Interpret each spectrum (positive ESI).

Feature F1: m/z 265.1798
265.1797 92 C16H25O3+ (precursor)
247.1693 7 C16H23O2+ (H2O lost)
233.1538 100 C15H21O2+ (CH4O lost)
233.1174 53
215.1431 20 C15H19O+ (CH6O2 lost)
205.1586 25 C14H21O+ (C2H4O2 lost)
205.1224 50 C13H17O2+ (C3H8O lost)
197.1325 9 C15H17+ (CH8O3 lost)
191.1431 11 C13H19O+ (C3H6O2 lost)
191.1067 9 C12H15O2+ (C4H10O lost)
187.1481 14 C14H19+ (C2H6O3 lost)
187.1120 6 C13H15O+ (C3H10O2 lost)
177.0911 10 C11H13O2+ (C5H12O lost)
173.1325 24 C13H17+ (C3H8O3 lost)
173.0962 12
159.1170 7 C12H15+ (C4H10O3 lost)
159.0805 8
149.0960 12 C10H13O+ (C6H12O2 lost)
149.0598 47 C9H9O2+ (C7H16O lost)
147.1167 8 C11H15+ (C5H10O3 lost)
145.1012 14 C11H13+ (C5H12O3 lost)
137.0961 9 C9H13O+ (C7H12O2 lost)
135.0803 15 C9H11O+ (C7H14O2 lost)
133.1012 11 C10H13+ (C6H12O3 lost)
131.0855 8 C10H11+ (C6H14O3 lost)
127.0753 12 C7H11O2+ (C9H14O lost)
123.0804 9 C8H11O+ (C8H14O2 lost)
121.1011 10 C9H13+ (C7H12O3 lost)
121.0648 17 C8H9O+ (C8H16O2 lost)
119.0855 11 C9H11+ (C7H14O3 lost)
109.1012 10 C8H13+ (C8H12O3 lost)
109.0647 9 C7H9O+ (C9H16O2 lost)
107.0855 9 C8H11+ (C8H14O3 lost)
95.0855 8 C7H11+ (C9H14O3 lost)
95.0491 32 C6H7O+ (C10H18O2 lost)
85.0649 9 C5H9O+ (C11H16O2 lost)
Interpretation: C16H25O3+; most likely C16H24O3 as [M+H]+. No structure assigned. Confidence 0.86. Eluted at 9.6 min.

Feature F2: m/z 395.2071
378.0652 74
363.1804 100 C20H27O6+ (CH4O lost)
345.1699 59 C20H25O5+ (CH6O2 lost)
317.1745 71 C19H25O4+ (C2H6O3 lost)
305.2471 84
303.1590 73 C18H23O4+ (C3H8O3 lost)
285.1484 90 C18H21O3+ (C3H10O4 lost)
271.1328 70
257.1538 82 C17H21O2+ (C4H10O5 lost)
243.1382 91 C16H19O2+ (C5H12O5 lost)
229.1227 81 C15H17O2+ (C6H14O5 lost)
225.1279 65
215.1430 58 C15H19O+ (C6H12O6 lost)
187.1117 57 C13H15O+
183.1172 62 C14H15+
175.1120 60 C12H15O+
163.0755 68 C10H11O2+
161.0961 60 C11H13O+
159.1172 69 C12H15+
157.1015 61 C12H13+
149.0962 67 C10H13O+
147.0806 57 C10H11O+
145.1014 60 C11H13+
135.0805 63 C9H11O+
133.1014 85 C10H13+
131.0856 58 C10H11+
123.0806 67 C8H11O+
121.1012 66 C9H13+
119.0856 84 C9H11+
109.1014 62 C8H13+
109.0649 65 C7H9O+
107.0855 74 C8H11+
105.0699 65 C8H9+
95.0493 65 C6H7O+
93.0699 57 C7H9+
81.0701 70 C6H9+
Interpretation: C21H31O7+; most likely C21H30O7 as [M+H]+. No structure assigned. Confidence 0.83. Eluted at 9.6 min.

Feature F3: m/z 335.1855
335.1847 46 C19H27O5+ (precursor)
318.1779 100
317.2112 30
317.1741 36 C19H25O4+ (H2O lost)
303.1585 43 C18H23O4+ (CH4O lost)
285.1844 24
285.1480 25 C18H21O3+ (CH6O2 lost)
275.1640 38 C17H23O3+ (C2H4O2 lost)
257.1536 38 C17H21O2+ (C2H6O3 lost)
243.1376 39 C16H19O2+ (C3H8O3 lost)
229.1224 22 C15H17O2+ (C4H10O3 lost)
215.1430 32 C15H19O+ (C4H8O4 lost)
215.1073 24 C14H15O2+ (C5H12O3 lost)
201.1635 28 C15H21+ (C4H6O5 lost)
201.1272 22 C14H17O+ (C5H10O4 lost)
197.1325 33 C15H17+ (C4H10O5 lost)
187.1117 22 C13H15O+ (C6H12O4 lost)
183.1166 25 C14H15+ (C5H12O5 lost)
175.1117 22 C12H15O+ (C7H12O4 lost)
173.1326 28 C13H17+ (C6H10O5 lost)
173.0960 24 C12H13O+ (C7H14O4 lost)
171.1166 28 C13H15+ (C6H12O5 lost)
161.0960 22 C11H13O+ (C8H14O4 lost)
159.1168 28 C12H15+ (C7H12O5 lost)
157.1010 23 C12H13+ (C7H14O5 lost)
151.1119 23 C10H15O+ (C9H12O4 lost)
147.1167 21 C11H15+ (C8H12O5 lost)
145.1010 27 C11H13+ (C8H14O5 lost)
133.1010 27 C10H13+
119.0855 32 C9H11+
109.1012 55 C8H13+
107.0856 31 C8H11+
105.0699 27 C8H9+
97.0648 35 C6H9O+
95.0856 24 C7H11+
81.0700 25 C6H9+
Interpretation: The ion is C19H27O5+. Confidence 1.00. Eluted at 9.5 min.

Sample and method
Source given for the study: environmental samples
MS platform: Q Exactive
This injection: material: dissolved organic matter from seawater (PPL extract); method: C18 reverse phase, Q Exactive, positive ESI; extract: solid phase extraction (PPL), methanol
Project: Lab ETNP 2017 and 2018
